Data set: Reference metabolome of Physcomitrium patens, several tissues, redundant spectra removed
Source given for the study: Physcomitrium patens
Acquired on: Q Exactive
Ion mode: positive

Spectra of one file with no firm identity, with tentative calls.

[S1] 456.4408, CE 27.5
• (57.0707,269) [C4H9+]
• (58.0657,55)
• (67.0549,37) [C5H7+]
• (69.0704,49) [C5H9+]
• (70.0658,283)
• (71.0862,165) [C5H11+]
• (73.0290,39) [C3H5O2+]
• (81.0705,64) [C6H9+]
• (83.0859,36) [C6H11+]
• (88.0762,367)
• (95.0860,66) [C7H11+]
• (102.0916,214)
• (177.1676,33)
• (200.2008,743) [C12H26NO+]
• (218.2116,90) [C12H28NO2+]
• (283.2625,734)
• (341.3406,31)
• (456.4411,999) [C28H58NO3+ (precursor)]
Call: Best ion formula, uncertain: C28H58NO3+. Estimated probability 0.89.

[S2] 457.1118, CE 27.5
• (57.0342,197) [C3H5O+]
• (69.0341,280) [C4H5O+]
• (70.0658,352) [C4H8N+]
• (71.0498,151) [C4H7O+]
• (81.0341,382) [C5H5O+]
• (86.0970,230) [C5H12N+]
• (98.9846,262) [H4O4P+]
• (99.0445,208) [C5H7O2+]
• (117.0548,174) [C5H9O3+]
• (172.0869,440) [C10H10N3+]
• (216.0770,230) [C11H10N3O2+]
• (243.0877,567)
• (296.1631,110)
• (341.1245,127)
• (359.1345,481)
• (396.0951,105) [C16H19N3O7P+ loss of CH3NO2]
• (439.1004,999)
• (457.1112,370) [C17H22N4O9P+ (precursor)]
Call: [M+H]+ of C17H21N4O9P, probably flavin mononucleotide, Cc1cc2nc3c(O)nc(=O)nc-3n(CC(O)C(O)C(O)COP(=O)(O)O)c2cc1C. Class: Pteridines and derivatives. Estimated probability 0.85.
Structure candidates for C17H21N4O9P [M+H]+, most likely first: 85% flavin mononucleotide, Cc1cc2nc3c(O)nc(=O)nc-3n(CC(O)C(O)C(O)COP(=O)(O)O)c2cc1C; 3% Cc1cc2nc3c(=O)[nH]c(=O)nc-3n(CC(O)C(OP(=O)(O)O)C(O)CO)c2cc1C; 12% not listed

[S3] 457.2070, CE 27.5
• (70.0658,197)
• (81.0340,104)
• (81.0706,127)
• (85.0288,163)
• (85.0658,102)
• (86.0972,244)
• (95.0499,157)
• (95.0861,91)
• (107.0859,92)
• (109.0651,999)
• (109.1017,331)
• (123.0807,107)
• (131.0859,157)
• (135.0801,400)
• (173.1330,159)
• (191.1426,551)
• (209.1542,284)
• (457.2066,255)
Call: Fragments with one fitting formula: 173.1330 C13H17+, 131.0859 C10H11+, 123.0807 C8H11O+, 109.1017 C8H13+, 109.0651 C7H9O+, 107.0859 C8H11+, 95.0861 C7H11+, 85.0288 C4H5O2+, 81.0706 C6H9+, 81.0340 C5H5O+, 70.0658 C4H8N+. No confident formula. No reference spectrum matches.

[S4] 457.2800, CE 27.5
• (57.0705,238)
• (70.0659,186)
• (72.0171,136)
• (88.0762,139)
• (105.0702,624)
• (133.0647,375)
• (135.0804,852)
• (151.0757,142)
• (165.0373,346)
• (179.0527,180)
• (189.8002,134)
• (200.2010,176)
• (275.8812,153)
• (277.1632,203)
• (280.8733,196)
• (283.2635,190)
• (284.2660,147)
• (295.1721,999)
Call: Fragments with one fitting formula: 151.0757 C9H11O2+, 135.0804 C9H11O+, 133.0647 C9H9O+, 105.0702 C8H9+, 88.0762 C4H10NO+, 57.0705 C4H9+. No confident formula. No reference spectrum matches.

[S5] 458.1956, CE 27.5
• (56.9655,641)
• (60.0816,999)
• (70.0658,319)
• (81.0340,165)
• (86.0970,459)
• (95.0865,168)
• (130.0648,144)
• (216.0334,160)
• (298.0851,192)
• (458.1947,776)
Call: Fragments with one fitting formula: 86.0970 C5H12N+, 81.0340 C5H5O+, 70.0658 C4H8N+. No confident formula. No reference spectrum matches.

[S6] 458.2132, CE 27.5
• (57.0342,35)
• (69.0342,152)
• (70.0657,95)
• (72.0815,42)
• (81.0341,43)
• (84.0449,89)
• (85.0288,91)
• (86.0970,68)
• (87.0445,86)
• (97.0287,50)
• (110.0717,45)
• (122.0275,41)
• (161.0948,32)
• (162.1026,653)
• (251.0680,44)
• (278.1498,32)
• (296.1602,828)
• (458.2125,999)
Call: Mass differences fit C6H10O5 to 296.1602. Fragments with one fitting formula: 162.1026 C9H12N3+, 110.0717 C5H8N3+, 97.0287 C5H5O2+, 87.0445 C4H7O2+, 86.0970 C5H12N+, 85.0288 C4H5O2+, 84.0449 C4H6NO+, 81.0341 C5H5O+, 70.0657 C4H8N+, 69.0342 C4H5O+. Ranked ion formulas (unconfirmed): C20H32N3O9+ 0.49. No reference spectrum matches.

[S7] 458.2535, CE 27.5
• (67.0547,364) [C5H7+]
• (74.0088,336)
• (105.0703,655) [C8H9+]
• (145.1019,999) [C11H13+]
• (196.1127,420) [C14H14N+]
• (206.8278,430)
• (279.0054,456)
• (348.6633,430)
• (411.9733,516)
Call: Best ion formula, uncertain: C26H36NO6+. Estimated probability 0.71.

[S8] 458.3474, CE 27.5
• (57.0706,537) [C4H9+]
• (67.0551,292) [C5H7+]
• (71.0862,822) [C5H11+]
• (76.0705,281)
• (85.1016,621) [C6H13+]
• (88.9596,262)
• (89.0602,924)
• (93.0703,663) [C7H9+]
• (121.0648,999) [C8H9O+]
• (133.0861,728)
• (165.0920,545) [C10H13O2+]
• (189.0962,314)
• (209.1176,500) [C12H17O3+]
• (315.1805,405) [C16H27O6+]
Call: Tentatively CCCCCCCCCc1ccc(OCCOCCOCCOCCOCCO)cc1 or a related isomer (C25H44O6, [M+NH4]+). Estimated probability 0.51.
Structure candidates for C25H44O6 [M+NH4]+, most likely first: 17% CCCCCCCCCc1ccc(OCCOCCOCCOCCOCCO)cc1; 13% CCCCCCC(C)(C)c1ccc(OCCOCCOCCOCCOCCO)cc1; 70% not listed

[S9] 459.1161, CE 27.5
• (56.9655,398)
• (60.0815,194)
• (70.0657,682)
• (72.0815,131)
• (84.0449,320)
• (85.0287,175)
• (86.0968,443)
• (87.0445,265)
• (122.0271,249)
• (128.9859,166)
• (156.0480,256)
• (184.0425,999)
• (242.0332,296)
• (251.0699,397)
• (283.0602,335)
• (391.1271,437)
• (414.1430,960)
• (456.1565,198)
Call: Fragments with one fitting formula: 87.0445 C4H7O2+, 86.0968 C5H12N+, 85.0287 C4H5O2+, 84.0449 C4H6NO+, 72.0815 C4H10N+, 70.0657 C4H8N+. No confident formula. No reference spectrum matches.

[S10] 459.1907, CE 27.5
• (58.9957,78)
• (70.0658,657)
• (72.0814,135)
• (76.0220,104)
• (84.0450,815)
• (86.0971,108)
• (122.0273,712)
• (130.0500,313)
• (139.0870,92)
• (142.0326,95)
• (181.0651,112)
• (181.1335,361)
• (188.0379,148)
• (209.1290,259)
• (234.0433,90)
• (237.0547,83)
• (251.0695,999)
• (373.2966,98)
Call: Fragments with one fitting formula: 139.0870 C7H11N2O+, 130.0500 C5H8NO3+, 86.0971 C5H12N+, 84.0450 C4H6NO+, 72.0814 C4H10N+. Ranked ion formulas (unconfirmed): C19H31N4O7S+ 0.12. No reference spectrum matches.

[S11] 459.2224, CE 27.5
• (69.0707,90) [C5H9+]
• (81.0708,153) [C6H9+]
• (85.0292,261) [C4H5O2+]
• (91.0384,89) [C3H7O3+]
• (95.0861,182) [C7H11+]
• (100.8929,92)
• (110.0235,90)
• (119.0861,699) [C9H11+]
• (127.0399,113) [C6H7O3+]
• (133.1012,999) [C10H13+]
• (135.1175,239) [C10H15+]
• (175.1483,953) [C13H19+]
• (193.1597,151) [C13H21O+]
• (211.1700,124) [C13H23O2+]
• (291.2011,107)
• (332.9727,104)
• (415.1868,124)
Call: C22H35O10+; most likely C22H34O10 as [M+H]+. No structure assigned. Estimated probability 0.79.

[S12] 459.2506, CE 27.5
• (67.0549,557) [C5H7+]
• (81.0704,622) [C6H9+]
• (91.0548,693) [C7H7+]
• (93.0702,599) [C7H9+]
• (95.0859,591) [C7H11+]
• (98.9847,999) [H4O4P+]
• (105.0703,735) [C8H9+]
• (107.0859,541) [C8H11+]
• (117.0705,263) [C9H9+]
• (119.0857,716) [C9H11+]
• (121.1019,289) [C9H13+]
• (131.0859,459) [C10H11+]
• (133.1016,583) [C10H13+]
• (145.1015,373) [C11H13+]
• (189.1641,371) [C14H21+]
• (269.2272,519) [C20H29+]
• (287.2377,844) [C20H31O+]
• (361.2708,334)
Call: A weak lead: LPA 20:4, C23H39O7P, [M+H]+. Estimated probability 0.61.

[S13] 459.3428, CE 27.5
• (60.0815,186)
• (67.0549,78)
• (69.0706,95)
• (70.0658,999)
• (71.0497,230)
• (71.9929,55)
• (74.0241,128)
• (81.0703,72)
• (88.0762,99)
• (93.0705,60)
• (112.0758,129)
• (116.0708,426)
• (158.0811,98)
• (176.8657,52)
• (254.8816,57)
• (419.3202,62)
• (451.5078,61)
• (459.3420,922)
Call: Ranked ion formulas (unconfirmed): C24H47N2O6+ 0.78. Top candidate: [M+H]+ of C24H46N2O6. Assuming C24H47N2O6+: peaks explained: 158.0811 C7H12NO3+, 116.0708 C5H10NO2+, 112.0758 C6H10NO+, 93.0705 C7H9+, 88.0762 C4H10NO+, 81.0703 C6H9+, 74.0241 C2H4NO2+, 71.0497 C4H7O+, 70.0658 C4H8N+, 69.0706 C5H9+, 67.0549 C5H7+, 60.0815 C3H10N+. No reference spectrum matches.

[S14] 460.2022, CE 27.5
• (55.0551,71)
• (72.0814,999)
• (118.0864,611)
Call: Fragments with one fitting formula: 118.0864 C5H12NO2+, 72.0814 C4H10N+. Ranked ion formulas (unconfirmed): C17H34NO13+ 0.89. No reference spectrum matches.

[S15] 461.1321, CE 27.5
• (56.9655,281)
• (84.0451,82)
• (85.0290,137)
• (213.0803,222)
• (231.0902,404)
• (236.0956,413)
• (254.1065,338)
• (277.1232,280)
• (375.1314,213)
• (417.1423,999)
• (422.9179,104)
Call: Mass differences fit CO2 to 417.1423. Fragments with one fitting formula: 85.0290 C4H5O2+, 84.0451 C4H6NO+. Ranked ion formulas (unconfirmed): C23H22N2NaO7+ 0.30. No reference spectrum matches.
